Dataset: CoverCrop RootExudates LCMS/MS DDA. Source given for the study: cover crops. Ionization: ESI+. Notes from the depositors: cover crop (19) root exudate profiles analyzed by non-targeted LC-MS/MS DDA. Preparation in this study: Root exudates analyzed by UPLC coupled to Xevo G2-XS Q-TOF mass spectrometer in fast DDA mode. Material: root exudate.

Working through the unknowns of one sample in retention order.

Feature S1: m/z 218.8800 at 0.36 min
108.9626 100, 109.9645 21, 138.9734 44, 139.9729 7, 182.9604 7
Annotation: Reads as inorganic or metal-containing ion. Estimated probability 0.80.

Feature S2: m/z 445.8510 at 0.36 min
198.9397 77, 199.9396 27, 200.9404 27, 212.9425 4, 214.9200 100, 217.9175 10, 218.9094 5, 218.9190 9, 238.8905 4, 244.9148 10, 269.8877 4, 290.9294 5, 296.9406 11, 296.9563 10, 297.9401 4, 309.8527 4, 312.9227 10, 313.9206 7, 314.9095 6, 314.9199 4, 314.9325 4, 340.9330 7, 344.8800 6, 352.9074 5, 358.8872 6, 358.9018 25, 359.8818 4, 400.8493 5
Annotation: Reads as inorganic or metal-containing ion. Estimated probability 0.65.

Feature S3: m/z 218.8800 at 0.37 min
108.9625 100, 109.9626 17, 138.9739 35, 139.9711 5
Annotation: Reads as inorganic or metal-containing ion. Estimated probability 0.80.

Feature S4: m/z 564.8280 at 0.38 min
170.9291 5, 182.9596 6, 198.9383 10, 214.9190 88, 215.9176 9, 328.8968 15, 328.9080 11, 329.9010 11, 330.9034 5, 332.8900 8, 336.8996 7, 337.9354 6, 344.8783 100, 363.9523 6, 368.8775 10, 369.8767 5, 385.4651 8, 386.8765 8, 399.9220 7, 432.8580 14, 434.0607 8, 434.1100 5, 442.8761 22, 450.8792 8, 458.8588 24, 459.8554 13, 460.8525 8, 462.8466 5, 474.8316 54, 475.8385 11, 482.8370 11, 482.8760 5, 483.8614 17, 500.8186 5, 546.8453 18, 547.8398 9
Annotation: Reads as inorganic or metal-containing ion. Estimated probability 0.65.

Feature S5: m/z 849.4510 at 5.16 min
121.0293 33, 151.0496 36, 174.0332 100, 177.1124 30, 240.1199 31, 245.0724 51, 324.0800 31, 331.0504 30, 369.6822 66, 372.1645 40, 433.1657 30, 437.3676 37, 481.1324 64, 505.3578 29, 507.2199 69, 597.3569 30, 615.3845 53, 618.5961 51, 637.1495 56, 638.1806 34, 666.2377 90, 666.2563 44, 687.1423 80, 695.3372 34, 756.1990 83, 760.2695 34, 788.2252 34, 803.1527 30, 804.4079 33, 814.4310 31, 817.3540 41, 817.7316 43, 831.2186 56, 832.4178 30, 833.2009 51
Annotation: Ion formula probably C36H74KO19+. Another ion of the same compound would help confirm this.

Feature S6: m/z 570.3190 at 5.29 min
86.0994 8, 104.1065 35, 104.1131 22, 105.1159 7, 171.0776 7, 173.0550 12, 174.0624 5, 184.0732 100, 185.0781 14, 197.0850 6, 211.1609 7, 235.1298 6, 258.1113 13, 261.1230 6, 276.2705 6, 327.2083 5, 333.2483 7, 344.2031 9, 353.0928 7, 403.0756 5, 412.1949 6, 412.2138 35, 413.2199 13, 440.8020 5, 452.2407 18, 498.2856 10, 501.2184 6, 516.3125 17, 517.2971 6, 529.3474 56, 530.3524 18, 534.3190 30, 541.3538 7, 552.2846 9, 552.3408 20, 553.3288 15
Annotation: Ion formula probably C29H49NO8P+.

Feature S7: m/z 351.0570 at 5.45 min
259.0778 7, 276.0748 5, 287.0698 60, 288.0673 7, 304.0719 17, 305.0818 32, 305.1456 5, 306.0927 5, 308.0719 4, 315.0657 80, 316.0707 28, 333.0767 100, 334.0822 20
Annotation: Reads as metal adduct ion. Estimated probability 0.56.

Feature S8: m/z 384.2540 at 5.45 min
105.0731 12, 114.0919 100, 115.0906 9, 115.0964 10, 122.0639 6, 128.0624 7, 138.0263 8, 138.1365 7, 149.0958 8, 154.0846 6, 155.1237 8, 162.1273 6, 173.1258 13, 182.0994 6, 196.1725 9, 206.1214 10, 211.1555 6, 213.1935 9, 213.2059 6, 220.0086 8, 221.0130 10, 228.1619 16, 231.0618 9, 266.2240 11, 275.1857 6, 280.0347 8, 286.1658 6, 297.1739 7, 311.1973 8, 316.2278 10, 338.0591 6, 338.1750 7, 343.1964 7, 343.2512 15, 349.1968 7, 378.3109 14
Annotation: Ion formula probably C24H34NO3+. Estimated probability 0.60.
Peak formulas, by exact mass: 114.0919 = C6H12NO+; 149.0958 = C10H13O+; 162.1273 = C11H16N+; 316.2278 = C20H30NO2+ (loss of C4H4O)

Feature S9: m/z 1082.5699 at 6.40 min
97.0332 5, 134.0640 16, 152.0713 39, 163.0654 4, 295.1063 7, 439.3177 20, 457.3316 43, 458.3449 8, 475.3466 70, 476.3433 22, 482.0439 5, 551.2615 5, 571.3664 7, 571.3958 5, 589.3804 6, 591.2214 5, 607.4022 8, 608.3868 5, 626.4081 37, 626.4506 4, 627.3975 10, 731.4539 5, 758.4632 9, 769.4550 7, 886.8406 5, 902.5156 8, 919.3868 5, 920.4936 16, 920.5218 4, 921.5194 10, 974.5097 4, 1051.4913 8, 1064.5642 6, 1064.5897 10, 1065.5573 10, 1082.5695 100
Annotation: Ion formula probably C51H88NO23+. Estimated probability 0.58.
Peak formulas, by exact mass: 152.0713 = C8H10NO2+; 439.3177 = C29H43O3+; 457.3316 = C29H45O4+; 607.4022 = C31H59O11+; 626.4081 = C30H60NO12+; 626.4506 = C31H64NO11+; 627.3975 = C30H59O13+; 731.4539 = C38H67O13+; 758.4632 = C39H68NO13+; 769.4550 = C37H69O16+; 920.5218 = C45H78NO18+ (loss of C6H10O5); 1064.5642 = C51H86NO22+ (loss of H2O); 1065.5573 = C51H85O23+ (loss of NH3); 1082.5695 = C51H88NO23+ (precursor)

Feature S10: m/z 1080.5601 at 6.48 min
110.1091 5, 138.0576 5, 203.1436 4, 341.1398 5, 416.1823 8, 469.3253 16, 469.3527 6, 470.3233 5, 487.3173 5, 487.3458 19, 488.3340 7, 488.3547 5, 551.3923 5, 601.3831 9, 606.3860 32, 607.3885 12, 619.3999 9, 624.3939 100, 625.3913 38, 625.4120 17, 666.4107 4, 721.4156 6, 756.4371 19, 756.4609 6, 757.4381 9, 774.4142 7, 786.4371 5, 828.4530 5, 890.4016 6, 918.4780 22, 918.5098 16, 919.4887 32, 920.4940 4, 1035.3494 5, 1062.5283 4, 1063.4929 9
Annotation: Ion formula probably C51H86NO23+. Estimated probability 0.60.
Peak formulas, by exact mass: 203.1436 = C14H19O+; 341.1398 = C20H21O5+; 469.3527 = C27H49O6+; 487.3173 = C33H43O3+; 601.3831 = C28H57O13+; 606.3860 = C30H56NO11+; 619.3999 = C32H59O11+; 624.3939 = C30H58NO12+; 625.3913 = C34H57O10+; 666.4107 = C32H60NO13+; 756.4371 = C35H66NO16+; 774.4142 = C34H64NO18+; 786.4371 = C32H68NO20+; 828.4530 = C38H70NO18+; 890.4016 = C41H64NO20+ (loss of C10H22O3); 919.4887 = C45H75O19+ (loss of C6H11NO4)

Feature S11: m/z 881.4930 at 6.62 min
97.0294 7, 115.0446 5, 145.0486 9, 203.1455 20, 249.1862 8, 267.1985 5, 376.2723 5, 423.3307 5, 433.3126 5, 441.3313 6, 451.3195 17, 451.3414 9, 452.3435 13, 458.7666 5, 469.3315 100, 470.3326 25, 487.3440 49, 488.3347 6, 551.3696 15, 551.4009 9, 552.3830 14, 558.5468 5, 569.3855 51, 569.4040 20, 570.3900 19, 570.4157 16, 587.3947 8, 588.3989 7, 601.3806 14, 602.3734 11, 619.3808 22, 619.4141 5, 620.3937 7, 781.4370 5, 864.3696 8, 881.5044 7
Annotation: Ion formula probably C46H73O16+. Estimated probability 0.60.
Peak formulas, by exact mass: 97.0294 = C5H5O2+; 145.0486 = C6H9O4+; 249.1862 = C16H25O2+; 423.3307 = C22H47O7+; 451.3195 = C30H43O3+; 451.3414 = C27H47O5+; 469.3315 = C30H45O4+; 487.3440 = C30H47O5+; 551.3696 = C35H51O5+; 569.4040 = C32H57O8+; 601.3806 = C28H57O13+; 619.3808 = C35H55O9+; 781.4370 = C41H65O14+ (loss of C5H8O2)

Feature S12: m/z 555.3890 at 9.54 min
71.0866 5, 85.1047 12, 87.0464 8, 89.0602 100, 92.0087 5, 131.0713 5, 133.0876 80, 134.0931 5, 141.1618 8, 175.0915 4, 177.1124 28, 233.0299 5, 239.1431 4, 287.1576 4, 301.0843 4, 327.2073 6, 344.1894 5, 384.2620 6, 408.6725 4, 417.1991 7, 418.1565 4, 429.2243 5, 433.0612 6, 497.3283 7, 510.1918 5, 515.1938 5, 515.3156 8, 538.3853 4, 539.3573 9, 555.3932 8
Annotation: Ion formula probably C31H55O8+. Estimated probability 0.60.
Peak formulas, by exact mass: 71.0866 = C5H11+; 131.0713 = C6H11O3+; 233.0299 = C8H9O8+; 239.1431 = C17H19O+; 539.3573 = C30H51O8+ (loss of CH4); 555.3932 = C31H55O8+ (precursor)
Structure candidates for C31H56O9 [M+H-H2O]+, most likely first: CCCCCCCCCc1ccc(OCCOCCOCCOCCOCCOCCOCCOCCO)cc1 19%; something else 81%

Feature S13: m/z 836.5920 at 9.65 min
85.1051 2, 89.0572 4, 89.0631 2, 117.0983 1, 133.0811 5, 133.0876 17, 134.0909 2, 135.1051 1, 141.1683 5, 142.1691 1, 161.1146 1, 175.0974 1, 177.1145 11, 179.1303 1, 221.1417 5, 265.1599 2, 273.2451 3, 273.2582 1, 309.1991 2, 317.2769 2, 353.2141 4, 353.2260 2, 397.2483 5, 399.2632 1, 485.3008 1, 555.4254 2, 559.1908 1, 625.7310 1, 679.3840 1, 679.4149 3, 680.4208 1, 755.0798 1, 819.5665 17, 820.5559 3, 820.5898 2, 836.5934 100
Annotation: Ion formula probably C40H86NO16+. Estimated probability 0.58.
Peak formulas, by exact mass: 175.0974 = C8H15O4+; 265.1599 = C19H21O+; 273.2582 = C20H33+; 353.2260 = C27H29+; 679.4149 = C30H63O16+ (loss of C10H23N); 819.5665 = C40H83O16+ (loss of NH3); 820.5559 = C39H82NO16+ (loss of CH4); 836.5934 = C40H86NO16+ (precursor)

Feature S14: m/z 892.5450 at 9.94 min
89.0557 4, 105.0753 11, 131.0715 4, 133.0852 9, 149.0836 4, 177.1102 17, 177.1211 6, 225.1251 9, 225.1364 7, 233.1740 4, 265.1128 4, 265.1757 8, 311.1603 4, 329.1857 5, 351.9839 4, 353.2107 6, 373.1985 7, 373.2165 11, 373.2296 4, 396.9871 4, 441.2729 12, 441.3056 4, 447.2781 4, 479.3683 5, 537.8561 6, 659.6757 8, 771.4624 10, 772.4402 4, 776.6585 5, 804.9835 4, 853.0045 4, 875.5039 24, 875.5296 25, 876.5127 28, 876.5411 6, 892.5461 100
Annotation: Ion formula probably C48H78NO14+. Another ion of the same compound would help confirm this.

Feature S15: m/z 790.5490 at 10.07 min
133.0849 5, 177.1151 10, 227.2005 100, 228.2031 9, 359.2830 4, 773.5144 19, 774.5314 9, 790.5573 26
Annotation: [M+NH4]+ of C38H76O15; a weak lead is CCCCCCCCCCCC(=O)OCCOCCOCCOCCOCCOCCOCCOCCOCCOCCOCCOCCOCCO or something close to it. A better scan would help confirm this. Estimated probability 0.69.
Peak formulas, by exact mass: 133.0849 = C6H13O3+; 227.2005 = C14H27O2+; 790.5573 = C38H80NO15+ (precursor)
Structure candidates for C38H76O15 [M+NH4]+, most likely first: CCCCCCCCCCCC(=O)OCCOCCOCCOCCOCCOCCOCCOCCOCCOCCOCCOCCOCCO 69%; something else 31%

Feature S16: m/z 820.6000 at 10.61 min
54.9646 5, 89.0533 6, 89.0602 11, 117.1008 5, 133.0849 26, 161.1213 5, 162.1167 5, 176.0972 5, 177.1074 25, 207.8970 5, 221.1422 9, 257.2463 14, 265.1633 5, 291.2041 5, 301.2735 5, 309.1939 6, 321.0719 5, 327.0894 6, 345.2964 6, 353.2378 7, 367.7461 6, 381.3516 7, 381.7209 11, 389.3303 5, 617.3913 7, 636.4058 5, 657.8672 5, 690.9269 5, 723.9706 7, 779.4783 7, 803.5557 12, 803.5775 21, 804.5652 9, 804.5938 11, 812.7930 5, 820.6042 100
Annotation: Ion formula probably C40H86NO15+.
